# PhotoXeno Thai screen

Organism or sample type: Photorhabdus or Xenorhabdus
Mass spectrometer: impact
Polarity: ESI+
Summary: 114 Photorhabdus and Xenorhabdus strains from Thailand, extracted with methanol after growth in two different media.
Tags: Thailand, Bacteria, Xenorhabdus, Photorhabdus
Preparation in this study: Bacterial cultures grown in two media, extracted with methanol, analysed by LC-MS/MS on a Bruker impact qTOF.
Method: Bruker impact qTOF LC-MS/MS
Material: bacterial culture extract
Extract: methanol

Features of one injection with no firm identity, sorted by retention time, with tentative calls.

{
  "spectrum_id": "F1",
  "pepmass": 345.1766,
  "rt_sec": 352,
  "msms": [[116.0699, 3], [120.0801, 4], [128.0702, 11, "C6H10NO2+"], [138.0909, 4, "C8H12NO+"], [172.1115, 9, "C12H14N+"], [174.1277, 14, "C12H16N+"], [184.1119, 8, "C13H14N+"], [186.1276, 16, "C13H16N+"], [201.1385, 100, "C13H17N2+"], [202.1417, 14], [212.1073, 40, "C14H14NO+"], [213.1107, 7], [214.1226, 11, "C14H16NO+"], [229.1334, 77, "C14H17N2O+"], [230.1364, 12], [258.1128, 38, "C15H16NO3+ (loss of C4H9NO)"], [259.1147, 7], [275.1389, 91, "C15H19N2O3+ (loss of C4H6O)"], [276.1427, 14], [299.1759, 5, "C18H23N2O2+ (loss of CH2O2)"], [327.1712, 4], [345.1806, 12, "C19H25N2O4+ (precursor)"]]
}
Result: Ion formula probably C19H25N2O4+. Estimated probability 0.52.

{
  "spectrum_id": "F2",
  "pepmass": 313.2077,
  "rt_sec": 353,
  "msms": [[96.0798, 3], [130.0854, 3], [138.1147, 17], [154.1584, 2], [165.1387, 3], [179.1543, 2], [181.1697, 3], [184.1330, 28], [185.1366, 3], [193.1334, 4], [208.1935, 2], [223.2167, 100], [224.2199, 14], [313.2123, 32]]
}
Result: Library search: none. Tentative formulas, best first: C16H29N2O4+ (score 0.11, explains 83%).

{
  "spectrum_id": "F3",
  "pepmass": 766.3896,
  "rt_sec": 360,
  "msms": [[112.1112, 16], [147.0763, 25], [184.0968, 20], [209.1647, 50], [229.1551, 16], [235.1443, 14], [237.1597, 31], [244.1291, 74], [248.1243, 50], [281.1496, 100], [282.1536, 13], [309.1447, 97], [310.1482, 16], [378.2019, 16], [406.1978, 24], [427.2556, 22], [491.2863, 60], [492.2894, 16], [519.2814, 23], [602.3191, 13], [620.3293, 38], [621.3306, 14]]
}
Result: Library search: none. No formula scored well. Neutral losses: C6H10O4 to 620.3293. By mass alone: 112.1112 C7H14N+.

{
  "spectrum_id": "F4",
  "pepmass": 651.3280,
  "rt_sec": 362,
  "msms": [[112.1112, 10, "C7H14N+"], [138.0908, 6, "C8H12NO+"], [183.1489, 6, "C10H19N2O+"], [184.0972, 13, "C9H14NO3+"], [209.1649, 23, "C12H21N2O+"], [212.1031, 8], [229.1545, 100, "C11H21N2O3+"], [230.1580, 12], [281.1495, 31], [282.1521, 5], [309.1444, 21], [351.2022, 7], [378.1660, 9, "C18H24N3O6+"], [395.1924, 10], [423.1870, 44, "C19H27N4O7+"], [424.1902, 9], [440.2502, 4], [562.3239, 9, "C28H44N5O7+ (loss of C2H3NO3)"], [579.3494, 5, "C28H47N6O7+ (loss of C2O3)"], [605.3287, 4, "C29H45N6O8+ (loss of CH2O2)"], [634.3078, 9, "C30H44N5O10+ (loss of NH3)"], [651.3337, 26, "C30H47N6O10+ (precursor)"]]
}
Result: Ion C30H47N6O10+, likely [M+H]+ of C30H46N6O10; structure open. A better scan would help confirm this. Estimated probability 0.81.

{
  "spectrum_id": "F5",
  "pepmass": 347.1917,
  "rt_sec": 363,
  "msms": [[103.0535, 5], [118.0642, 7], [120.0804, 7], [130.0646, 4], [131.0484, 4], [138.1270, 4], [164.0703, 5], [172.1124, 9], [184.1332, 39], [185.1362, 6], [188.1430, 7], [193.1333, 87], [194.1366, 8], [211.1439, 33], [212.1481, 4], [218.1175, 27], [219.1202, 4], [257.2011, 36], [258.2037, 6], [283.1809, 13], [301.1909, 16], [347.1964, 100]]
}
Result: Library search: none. Tentative formulas, best first: C19H27N2O4+ (score 0.08, explains 90%).

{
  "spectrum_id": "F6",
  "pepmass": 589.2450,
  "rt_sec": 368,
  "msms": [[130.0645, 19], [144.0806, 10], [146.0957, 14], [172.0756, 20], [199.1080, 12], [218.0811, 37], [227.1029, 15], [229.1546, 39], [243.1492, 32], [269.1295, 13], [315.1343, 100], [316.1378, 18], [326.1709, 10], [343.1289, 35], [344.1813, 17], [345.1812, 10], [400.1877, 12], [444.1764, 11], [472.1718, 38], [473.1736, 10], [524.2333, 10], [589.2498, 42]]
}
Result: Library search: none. Tentative formulas, best first: C28H37N4O10+ (score 0.61, explains 100%). The first would be C28H36N4O10 as [M+H]+. Under C28H37N4O10+: fragments: 472.1718 C23H26N3O8+, 243.1492 C15H19N2O+, 218.0811 C12H12NO3+, 199.1080 C9H15N2O3+, 172.0756 C11H10NO+, 146.0957 C10H12N+, 144.0806 C10H10N+, 130.0645 C9H8N+.

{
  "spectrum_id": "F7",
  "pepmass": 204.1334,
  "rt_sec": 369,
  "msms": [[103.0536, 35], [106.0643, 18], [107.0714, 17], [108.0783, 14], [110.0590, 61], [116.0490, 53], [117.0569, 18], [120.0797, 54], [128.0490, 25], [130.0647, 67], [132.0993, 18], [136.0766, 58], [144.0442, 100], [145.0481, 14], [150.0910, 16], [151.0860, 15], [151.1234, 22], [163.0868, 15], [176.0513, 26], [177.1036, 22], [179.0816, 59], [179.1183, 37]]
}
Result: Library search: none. No formula scored well. By mass alone: 151.1234 C9H15N2+.

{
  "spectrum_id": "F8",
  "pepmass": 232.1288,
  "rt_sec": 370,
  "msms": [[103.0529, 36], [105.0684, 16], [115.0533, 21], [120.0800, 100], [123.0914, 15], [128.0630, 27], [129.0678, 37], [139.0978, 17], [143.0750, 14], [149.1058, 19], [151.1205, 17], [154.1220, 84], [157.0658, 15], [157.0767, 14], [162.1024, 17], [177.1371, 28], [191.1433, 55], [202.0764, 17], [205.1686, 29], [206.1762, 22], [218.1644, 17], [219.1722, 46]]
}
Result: Ion formula probably C14H18NO2+. A better scan would help confirm this.

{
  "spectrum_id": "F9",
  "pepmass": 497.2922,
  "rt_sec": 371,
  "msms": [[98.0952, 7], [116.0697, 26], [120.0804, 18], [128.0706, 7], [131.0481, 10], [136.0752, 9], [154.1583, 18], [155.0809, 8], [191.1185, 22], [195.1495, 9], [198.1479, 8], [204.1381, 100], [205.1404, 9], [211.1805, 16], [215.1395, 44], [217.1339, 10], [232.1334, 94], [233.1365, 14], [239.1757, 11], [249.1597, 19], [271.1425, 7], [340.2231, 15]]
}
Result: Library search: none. No formula scored well. By mass alone: 154.1583 C10H20N+, 116.0697 C5H10NO2+, 98.0952 C6H12N+.

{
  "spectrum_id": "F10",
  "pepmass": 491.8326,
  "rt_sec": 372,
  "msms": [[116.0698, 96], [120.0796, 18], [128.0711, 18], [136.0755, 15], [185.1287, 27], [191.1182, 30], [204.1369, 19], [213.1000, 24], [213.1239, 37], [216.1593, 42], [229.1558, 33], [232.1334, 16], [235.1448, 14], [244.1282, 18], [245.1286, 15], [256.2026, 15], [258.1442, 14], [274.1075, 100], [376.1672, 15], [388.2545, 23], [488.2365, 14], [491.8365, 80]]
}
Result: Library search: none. No formula scored well. By mass alone: 116.0698 C5H10NO2+.

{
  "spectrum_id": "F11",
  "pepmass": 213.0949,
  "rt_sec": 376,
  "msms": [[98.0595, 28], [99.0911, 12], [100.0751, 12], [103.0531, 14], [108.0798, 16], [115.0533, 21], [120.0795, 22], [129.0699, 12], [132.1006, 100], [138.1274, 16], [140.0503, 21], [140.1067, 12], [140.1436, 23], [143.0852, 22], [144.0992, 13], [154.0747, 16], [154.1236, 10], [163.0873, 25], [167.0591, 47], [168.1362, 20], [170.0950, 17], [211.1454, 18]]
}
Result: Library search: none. No formula scored well.

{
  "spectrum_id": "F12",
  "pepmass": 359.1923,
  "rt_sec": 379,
  "msms": [[116.0697, 6, "C5H10NO2+"], [120.0800, 4], [128.0702, 9, "C6H10NO2+"], [172.1116, 12, "C12H14N+"], [174.1280, 12, "C12H16N+"], [184.1110, 8, "C13H14N+"], [186.1263, 8, "C13H16N+"], [196.1331, 3], [201.1386, 100, "C13H17N2+"], [202.1410, 14], [212.1067, 19, "C14H14NO+"], [213.1112, 4], [214.1219, 5, "C14H16NO+"], [229.1334, 79, "C14H17N2O+"], [230.1369, 10], [234.1957, 3], [258.1116, 22, "C15H16NO3+"], [259.1154, 3], [275.1388, 66], [276.1418, 11], [313.1921, 4, "C19H25N2O2+ (loss of CH2O2)"], [359.1958, 9, "C20H27N2O4+ (precursor)"]]
}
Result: Ion C20H27N2O4+, likely [M+H]+ of C20H26N2O4; structure open. Estimated probability 0.85.

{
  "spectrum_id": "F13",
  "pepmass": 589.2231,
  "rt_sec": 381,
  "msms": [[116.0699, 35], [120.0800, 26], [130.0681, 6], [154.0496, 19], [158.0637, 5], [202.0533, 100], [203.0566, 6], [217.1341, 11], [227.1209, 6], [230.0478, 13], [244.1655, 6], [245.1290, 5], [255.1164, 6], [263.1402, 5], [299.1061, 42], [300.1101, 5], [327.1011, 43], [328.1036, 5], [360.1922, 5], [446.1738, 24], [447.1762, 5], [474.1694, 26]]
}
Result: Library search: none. Tentative formulas, best first: C28H37N4O8S+ (score 0.12, explains 100%). By mass alone: 116.0699 C5H10NO2+.

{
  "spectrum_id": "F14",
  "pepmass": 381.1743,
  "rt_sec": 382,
  "msms": [[105.0327, 6, "C7H5O+"], [110.0598, 5, "C6H8NO+"], [120.0803, 21], [128.0697, 7, "C6H10NO2+"], [130.0640, 9, "C9H8N+"], [144.0439, 17, "C9H6NO+"], [144.0807, 7, "C10H10N+"], [163.1234, 5, "C10H15N2+"], [172.0757, 11, "C11H10NO+"], [188.1081, 7, "C12H14NO+"], [192.1501, 6], [193.1336, 7, "C11H17N2O+"], [200.0703, 7, "C12H10NO2+"], [227.1197, 7], [241.1674, 7, "C16H21N2+"], [289.1723, 11], [297.1229, 7], [319.1896, 10], [331.1671, 5, "C18H23N2O4+ (loss of C4H2)"], [337.1974, 9], [379.1679, 18], [381.1795, 100, "C22H25N2O4+ (precursor)"]]
}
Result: Ion formula probably C22H25N2O4+. A better scan would help confirm this. Estimated probability 0.58.

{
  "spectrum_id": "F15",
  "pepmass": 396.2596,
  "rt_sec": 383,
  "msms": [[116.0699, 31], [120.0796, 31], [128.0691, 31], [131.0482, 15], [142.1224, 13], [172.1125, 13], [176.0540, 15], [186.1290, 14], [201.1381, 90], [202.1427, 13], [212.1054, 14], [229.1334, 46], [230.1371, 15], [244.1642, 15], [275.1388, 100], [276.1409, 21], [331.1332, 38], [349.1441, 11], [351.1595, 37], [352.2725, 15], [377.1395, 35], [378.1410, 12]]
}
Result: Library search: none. No formula scored well. Neutral losses: CO2 to 352.2725. By mass alone: 116.0699 C5H10NO2+.

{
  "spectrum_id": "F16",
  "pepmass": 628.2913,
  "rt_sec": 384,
  "msms": [[120.0799, 18], [153.1015, 5, "C8H13N2O+"], [181.0970, 4], [183.1492, 6, "C10H19N2O+"], [225.0873, 7], [229.1546, 100], [230.1579, 11], [243.1496, 3], [253.0821, 8], [315.1344, 5], [328.1651, 5], [372.1553, 7], [400.1508, 11], [401.1530, 3], [469.2085, 2], [582.2916, 3], [628.2969, 7, "C29H43N5NaO9+ (precursor)"]]
}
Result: Ion formula probably C29H43N5NaO9+. Another ion of the same compound would help confirm this. Estimated probability 0.73.

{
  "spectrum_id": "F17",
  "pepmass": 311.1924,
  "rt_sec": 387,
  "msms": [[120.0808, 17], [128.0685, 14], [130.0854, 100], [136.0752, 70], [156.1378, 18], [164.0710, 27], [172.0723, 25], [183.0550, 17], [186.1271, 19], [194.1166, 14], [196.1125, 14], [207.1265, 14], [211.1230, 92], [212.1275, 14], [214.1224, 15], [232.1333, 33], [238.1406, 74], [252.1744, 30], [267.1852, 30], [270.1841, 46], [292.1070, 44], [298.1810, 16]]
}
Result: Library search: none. Tentative formulas, best first: C16H27N2O4+ (score 0.55, explains 77%). The first would be C16H26N2O4 as [M+H]+. Under C16H27N2O4+: assigned ions: 238.1406 C13H20NO3+, 232.1333 C14H18NO2+, 214.1224 C14H16NO+, 211.1230 C14H15N2+, 196.1125 C14H14N+, 194.1166 C11H16NO2+, 186.1271 C13H16N+, 164.0710 C9H10NO2+, 156.1378 C9H18NO+, 136.0752 C8H10NO+, 130.0854 C6H12NO2+, 128.0685 C6H10NO2+.

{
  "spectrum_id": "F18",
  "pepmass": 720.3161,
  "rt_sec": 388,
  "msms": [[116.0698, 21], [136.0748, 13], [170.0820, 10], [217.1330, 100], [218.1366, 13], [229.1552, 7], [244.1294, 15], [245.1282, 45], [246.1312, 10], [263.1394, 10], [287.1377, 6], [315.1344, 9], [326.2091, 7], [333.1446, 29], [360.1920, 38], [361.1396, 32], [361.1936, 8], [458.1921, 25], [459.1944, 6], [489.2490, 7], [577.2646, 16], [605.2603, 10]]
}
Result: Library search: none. Tentative formulas, best first: C29H55NO17P+ (score 0.12, explains 100%). By mass alone: 116.0698 C5H10NO2+.

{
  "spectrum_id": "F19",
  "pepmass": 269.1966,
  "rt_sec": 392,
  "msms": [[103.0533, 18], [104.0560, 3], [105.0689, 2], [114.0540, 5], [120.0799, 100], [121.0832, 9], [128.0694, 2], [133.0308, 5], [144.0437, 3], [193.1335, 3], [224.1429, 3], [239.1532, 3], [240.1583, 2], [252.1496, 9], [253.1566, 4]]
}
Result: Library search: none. Tentative formulas, best first: C18H25N2+ (score 0.14, explains 47%).

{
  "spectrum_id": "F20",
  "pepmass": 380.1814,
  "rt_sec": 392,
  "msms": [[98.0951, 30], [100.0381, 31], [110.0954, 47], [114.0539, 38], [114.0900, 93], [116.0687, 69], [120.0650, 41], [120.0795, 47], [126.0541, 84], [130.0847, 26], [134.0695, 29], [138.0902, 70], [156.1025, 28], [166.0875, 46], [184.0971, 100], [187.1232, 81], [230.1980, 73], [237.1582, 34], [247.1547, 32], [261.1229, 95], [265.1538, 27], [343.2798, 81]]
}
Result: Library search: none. Tentative formulas, best first: C15H30N3O6S+ (score 0.08, explains 94%). By mass alone: 156.1025 C8H14NO2+, 116.0687 C5H10NO2+, 98.0951 C6H12N+.

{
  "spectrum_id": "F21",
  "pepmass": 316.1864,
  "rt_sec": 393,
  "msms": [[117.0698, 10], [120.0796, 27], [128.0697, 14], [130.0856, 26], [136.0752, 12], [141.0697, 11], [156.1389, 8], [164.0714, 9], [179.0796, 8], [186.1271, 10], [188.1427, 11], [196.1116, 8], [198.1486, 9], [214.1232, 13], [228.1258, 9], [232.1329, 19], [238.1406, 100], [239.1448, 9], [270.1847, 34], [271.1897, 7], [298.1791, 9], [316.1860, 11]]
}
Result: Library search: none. Tentative formulas, best first: C19H26NO3+ (score 0.83, explains 89%). The first would be C19H25NO3 as [M+H]+. Under C19H26NO3+: fragments: 298.1791 C19H24NO2+, 270.1847 C18H24NO+, 238.1406 C13H20NO3+, 232.1329 C14H18NO2+, 214.1232 C14H16NO+, 198.1486 C11H20NO2+, 196.1116 C14H14N+, 188.1427 C13H18N+, 186.1271 C13H16N+, 164.0714 C9H10NO2+, 156.1389 C9H18NO+, 141.0697 C11H9+, 136.0752 C8H10NO+, 130.0856 C6H12NO2+, 128.0697 C6H10NO2+, 117.0698 C9H9+. Neutral losses: C6H6 to 238.1406.

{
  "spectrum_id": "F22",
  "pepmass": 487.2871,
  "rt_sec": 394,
  "msms": [[120.0806, 9], [133.0305, 7], [182.0431, 6, "C8H8NO4+"], [188.1436, 7, "C13H18N+"], [194.1170, 56, "C11H16NO2+"], [212.0526, 14], [215.1073, 6, "C14H15O2+"], [215.1395, 9], [228.1017, 43, "C14H14NO2+"], [229.1049, 6], [238.1412, 100], [239.1440, 13], [272.1257, 29], [273.1286, 6], [276.1404, 5], [330.1317, 28, "C18H20NO5+"], [412.1379, 9], [429.1649, 5], [430.1489, 6], [449.1913, 9], [471.1704, 9], [487.2924, 5, "C26H39N4O5+ (precursor)"]]
}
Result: Ion formula probably C26H39N4O5+. A better scan would help confirm this. Estimated probability 0.69.
